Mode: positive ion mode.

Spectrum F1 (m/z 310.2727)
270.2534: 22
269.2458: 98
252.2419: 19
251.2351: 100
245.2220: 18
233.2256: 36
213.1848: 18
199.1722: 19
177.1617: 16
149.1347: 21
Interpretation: Composition C19H36NO2+; not identified further. A better scan would help confirm this. It comes off at 7.5 min.

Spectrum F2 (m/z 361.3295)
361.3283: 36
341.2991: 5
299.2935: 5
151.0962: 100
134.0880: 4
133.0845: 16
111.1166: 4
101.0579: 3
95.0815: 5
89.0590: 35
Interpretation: [M+H]+ of C21H44O4; a weak lead is 2-[2-(2-pentadecoxyethoxy)ethoxy]ethanol, CCCCCCCCCCCCCCCOCCOCCOCCO or something close to it. It comes off at 7.7 min.
Structure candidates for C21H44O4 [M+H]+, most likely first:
  2-[2-(2-pentadecoxyethoxy)ethoxy]ethanol, CCCCCCCCCCCCCCCOCCOCCOCCO, p=65%
  something else, p=35%

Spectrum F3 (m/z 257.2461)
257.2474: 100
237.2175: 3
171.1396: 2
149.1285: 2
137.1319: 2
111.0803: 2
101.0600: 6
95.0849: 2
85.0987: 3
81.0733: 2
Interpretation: Main product ions: 137.1319 C10H17+, 111.0803 C7H11O+, 101.0600 C5H9O2+, 95.0849 C7H11+. Composition C16H33O2+; not identified further. It comes off at 7.5 min.

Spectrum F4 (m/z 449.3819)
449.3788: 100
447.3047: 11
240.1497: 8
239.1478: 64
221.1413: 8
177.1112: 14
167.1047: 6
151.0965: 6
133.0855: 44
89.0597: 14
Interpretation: [M+H]+ of C25H52O6; a weak lead is CCCCCCCCCCCCCCCOCCOCCOCCOCCOCCO or something close to it. It comes off at 7.7 min.
Structure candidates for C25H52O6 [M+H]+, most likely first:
  CCCCCCCCCCCCCCCOCCOCCOCCOCCOCCO, p=53%
  something else, p=47%

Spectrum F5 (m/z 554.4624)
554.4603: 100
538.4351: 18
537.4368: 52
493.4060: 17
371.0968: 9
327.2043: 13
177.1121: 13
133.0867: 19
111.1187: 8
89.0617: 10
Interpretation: Neutral losses: NH3 to 537.4368. [M+NH4]+ of C29H60O8; a weak lead is CCCCCCCCCCCCCCCOCCOCCOCCOCCOCCOCCOCCO or something close to it. Class: Organooxygen compounds. It comes off at 7.7 min.
Structure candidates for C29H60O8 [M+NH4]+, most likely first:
  CCCCCCCCCCCCCCCOCCOCCOCCOCCOCCOCCOCCO, p=61%
  something else, p=39%

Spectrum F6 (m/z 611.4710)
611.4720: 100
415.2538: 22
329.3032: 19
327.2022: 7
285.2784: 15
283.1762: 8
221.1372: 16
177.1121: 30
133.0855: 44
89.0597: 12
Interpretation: [M+H]+ of C32H66O10; a weak lead is CCCCCCCCCCCCCCOCCOCCOCCOCCOCCOCCOCCOCCOCCO or something close to it. It comes off at 7.3 min.
Structure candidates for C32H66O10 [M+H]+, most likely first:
  CCCCCCCCCCCCCCOCCOCCOCCOCCOCCOCCOCCOCCOCCO, p=70%
  something else, p=30%

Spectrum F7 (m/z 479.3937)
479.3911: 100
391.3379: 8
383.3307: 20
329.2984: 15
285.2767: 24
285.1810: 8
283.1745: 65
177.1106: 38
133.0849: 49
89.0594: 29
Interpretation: Ion C26H55O7+, likely [M+H]+ of C26H54O7; structure open. It comes off at 7.4 min.
Structure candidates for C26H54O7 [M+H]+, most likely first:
  3,6,9,12,15,18-Hexaoxadotriacontan-1-ol, CCCCCCCCCCCCCCOCCOCCOCCOCCOCCOCCO, p=38%
  CCCCCCCCOCCOCCOCCOCCOCCOCCOCCCCCC, p=6%
  CCCCCCCCCCOCCOCCOCCOCCOCCOCCCCCCO, p=6%
  CCCCCCCOCCOCCOCCOCCOCCOCCOCCCCCCC, p=4%
  something else, p=46%

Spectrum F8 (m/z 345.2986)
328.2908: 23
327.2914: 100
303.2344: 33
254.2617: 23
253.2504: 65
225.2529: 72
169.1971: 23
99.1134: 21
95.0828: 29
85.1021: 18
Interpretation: Tentatively the lipid MG 17:0 (C20H40O4, [M+H]+). It comes off at 7.5 min.

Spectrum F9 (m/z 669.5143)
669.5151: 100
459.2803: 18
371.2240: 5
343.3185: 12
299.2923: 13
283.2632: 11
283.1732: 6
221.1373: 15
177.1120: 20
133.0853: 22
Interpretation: Assigned ions: 459.2803 C20H43O11+, 343.3185 C21H43O3+, 299.2923 C19H39O2+, 221.1373 C10H21O5+, 177.1120 C8H17O4+, 133.0853 C6H13O3+. Ion C35H73O11+, likely [M+H]+ of C35H72O11; structure open. It comes off at 7.6 min.
Structure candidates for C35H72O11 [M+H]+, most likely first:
  CCCCCCCCCCCCCCCOCCOCCOCCOCCOCCOCCOCCOCCOCCOCCO, p=37%
  something else, p=63%

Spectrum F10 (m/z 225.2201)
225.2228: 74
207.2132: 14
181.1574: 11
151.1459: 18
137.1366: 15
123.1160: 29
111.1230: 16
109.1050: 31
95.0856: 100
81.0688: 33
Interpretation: Composition C15H29O+; not identified further. A better scan would help confirm this. It comes off at 7.3 min.

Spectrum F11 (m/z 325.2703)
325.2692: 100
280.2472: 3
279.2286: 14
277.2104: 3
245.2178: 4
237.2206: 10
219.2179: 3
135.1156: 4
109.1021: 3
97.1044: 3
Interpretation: Neutral losses: CH3NO to 280.2472, C2H6O to 279.2286. Small ions: 109.1021 C8H13+. Formula: undetermined. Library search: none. It comes off at 7.5 min.

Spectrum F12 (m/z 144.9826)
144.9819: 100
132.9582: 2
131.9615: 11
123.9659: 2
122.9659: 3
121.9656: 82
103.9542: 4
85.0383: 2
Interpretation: Ion formula probably C5H2N2NaS+. A better scan would help confirm this. It comes off at 7.7 min.

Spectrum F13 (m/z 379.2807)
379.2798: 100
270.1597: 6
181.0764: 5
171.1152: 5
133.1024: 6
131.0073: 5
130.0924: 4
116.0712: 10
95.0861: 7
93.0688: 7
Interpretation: Composition C21H40NaO4+; not identified further. Another ion of the same compound would help confirm this. It comes off at 7.5 min.

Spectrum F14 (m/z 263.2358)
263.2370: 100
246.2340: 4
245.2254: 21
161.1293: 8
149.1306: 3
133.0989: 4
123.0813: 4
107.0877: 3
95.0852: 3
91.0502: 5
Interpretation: Neutral losses: H2O to 245.2254. Composition C18H31O+; not identified further. It comes off at 7.5 min.

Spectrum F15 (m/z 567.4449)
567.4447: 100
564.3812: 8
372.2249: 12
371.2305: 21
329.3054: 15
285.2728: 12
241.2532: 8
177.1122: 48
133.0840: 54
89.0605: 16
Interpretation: Composition C30H63O9+; not identified further. A better scan would help confirm this. It comes off at 7.3 min.

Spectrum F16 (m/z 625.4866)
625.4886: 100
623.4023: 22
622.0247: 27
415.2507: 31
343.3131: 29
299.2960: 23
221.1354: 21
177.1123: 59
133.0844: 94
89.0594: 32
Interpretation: Ion formula probably C33H69O10+. It comes off at 7.6 min.
Structure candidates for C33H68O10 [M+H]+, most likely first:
  CCCCCCCCCCCCCCCOCCOCCOCCOCCOCCOCCOCCOCCOCCO, p=15%
  CCCCCCCCCCCCCOCCC(C)OCCOCCOCCOCCOCCOCCOCCOCCO, p=3%
  CC(C)(C)OCCCCCCCCCCCCCOCCOCCOCCOCCOCCOCCOCCOCCO, p=3%
  something else, p=79%

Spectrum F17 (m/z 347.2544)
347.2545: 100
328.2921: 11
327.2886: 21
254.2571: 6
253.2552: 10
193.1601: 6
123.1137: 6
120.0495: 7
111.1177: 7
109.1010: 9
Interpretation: Composition C20H36NaO3+; not identified further. Another ion of the same compound would help confirm this. It comes off at 7.5 min.

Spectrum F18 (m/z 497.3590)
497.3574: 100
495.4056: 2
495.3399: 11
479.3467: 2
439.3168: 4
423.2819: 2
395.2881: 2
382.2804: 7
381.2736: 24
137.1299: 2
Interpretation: Ion formula probably C30H50NaO4+. It comes off at 7.6 min.

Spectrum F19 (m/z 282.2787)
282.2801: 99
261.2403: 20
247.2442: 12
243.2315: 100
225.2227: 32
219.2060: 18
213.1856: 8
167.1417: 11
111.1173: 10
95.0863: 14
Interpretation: Ion formula probably C18H36NO+. It comes off at 7.3 min.

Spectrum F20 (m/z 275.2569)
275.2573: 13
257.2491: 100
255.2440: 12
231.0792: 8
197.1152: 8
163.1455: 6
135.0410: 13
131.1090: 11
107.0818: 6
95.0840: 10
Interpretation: Ion formula probably C16H35O3+. A better scan would help confirm this. It comes off at 7.6 min.

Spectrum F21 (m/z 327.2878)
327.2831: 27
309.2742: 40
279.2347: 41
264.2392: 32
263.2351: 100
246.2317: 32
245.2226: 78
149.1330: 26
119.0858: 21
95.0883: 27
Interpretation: Ion formula probably C20H39O3+. A better scan would help confirm this. It comes off at 7.6 min.

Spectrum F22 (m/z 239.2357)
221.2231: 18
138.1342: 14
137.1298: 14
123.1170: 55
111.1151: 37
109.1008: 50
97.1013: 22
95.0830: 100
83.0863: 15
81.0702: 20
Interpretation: Small ions: 123.1170 C9H15+, 109.1008 C8H13+, 97.1013 C7H13+, 83.0863 C6H11+, 81.0702 C6H9+. Formula: undetermined. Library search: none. It comes off at 7.6 min.

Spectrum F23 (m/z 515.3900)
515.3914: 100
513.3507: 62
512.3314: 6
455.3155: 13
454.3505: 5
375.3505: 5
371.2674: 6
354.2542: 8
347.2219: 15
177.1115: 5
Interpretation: Ion formula probably C27H56NaO7+. Another ion of the same compound would help confirm this. It comes off at 7.7 min.

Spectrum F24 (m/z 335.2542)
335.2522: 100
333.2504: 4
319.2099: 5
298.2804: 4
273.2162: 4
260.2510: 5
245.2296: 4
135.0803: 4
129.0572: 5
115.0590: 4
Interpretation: Composition C19H36NaO3+; not identified further. Another ion of the same compound would help confirm this. It comes off at 7.5 min.

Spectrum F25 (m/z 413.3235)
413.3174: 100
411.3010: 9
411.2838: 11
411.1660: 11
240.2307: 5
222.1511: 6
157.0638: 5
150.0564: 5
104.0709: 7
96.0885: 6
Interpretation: Small ions: 104.0709 C4H10NO2+. Formula: undetermined. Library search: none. It comes off at 7.5 min.

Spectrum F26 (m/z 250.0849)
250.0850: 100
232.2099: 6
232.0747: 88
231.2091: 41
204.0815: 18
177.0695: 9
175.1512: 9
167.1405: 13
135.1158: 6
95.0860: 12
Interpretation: Neutral losses: H2O to 232.0747. Ion formula probably C16H12NO2+. A better scan would help confirm this. It comes off at 7.4 min.

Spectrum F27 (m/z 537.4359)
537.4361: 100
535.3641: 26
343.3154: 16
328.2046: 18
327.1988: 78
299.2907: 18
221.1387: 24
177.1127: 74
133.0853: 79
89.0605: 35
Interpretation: Ion formula probably C29H61O8+. It comes off at 7.7 min.
Structure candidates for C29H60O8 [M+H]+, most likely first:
  CCCCCCCCCCCCCCCOCCOCCOCCOCCOCCOCCOCCO, p=8%
  CCCCCCCCC(CCCCCC)OCCOCCOCCOCCOCCOCCOCCO, p=6%
  CC(C)(C)OCCCCCCCCCCCCCOCCOCCOCCOCCOCCOCCO, p=5%
  something else, p=81%

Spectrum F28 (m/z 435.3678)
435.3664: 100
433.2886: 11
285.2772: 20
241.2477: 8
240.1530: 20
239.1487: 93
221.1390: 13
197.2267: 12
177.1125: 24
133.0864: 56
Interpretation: Ion C24H51O6+, likely [M+H]+ of C24H50O6; structure open. It comes off at 7.4 min.
Structure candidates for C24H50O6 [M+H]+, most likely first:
  CCCCCCCCCCCCCCOCCOCCOCCOCCOCCO, p=38%
  something else, p=62%

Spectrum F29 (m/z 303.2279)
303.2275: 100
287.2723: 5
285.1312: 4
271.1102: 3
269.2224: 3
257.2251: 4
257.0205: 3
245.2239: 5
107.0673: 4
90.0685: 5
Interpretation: Composition C18H32NaO2+; not identified further. Another ion of the same compound would help confirm this. It comes off at 7.5 min.

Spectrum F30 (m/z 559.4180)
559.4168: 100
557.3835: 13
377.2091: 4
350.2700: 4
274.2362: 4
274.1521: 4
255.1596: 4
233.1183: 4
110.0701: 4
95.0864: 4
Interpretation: Composition C29H60NaO8+; not identified further. Another ion of the same compound would help confirm this. It comes off at 7.7 min.

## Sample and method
Organism: Homo sapiens
MS platform: maXis
Preparation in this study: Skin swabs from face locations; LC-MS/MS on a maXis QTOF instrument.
Sample: treatment: Colgate facial cleanser; material: facial skin swab; time: day 14, 4 hours after use
Data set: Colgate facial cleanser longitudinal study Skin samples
Tags: Facial cleanser, skin, temporal
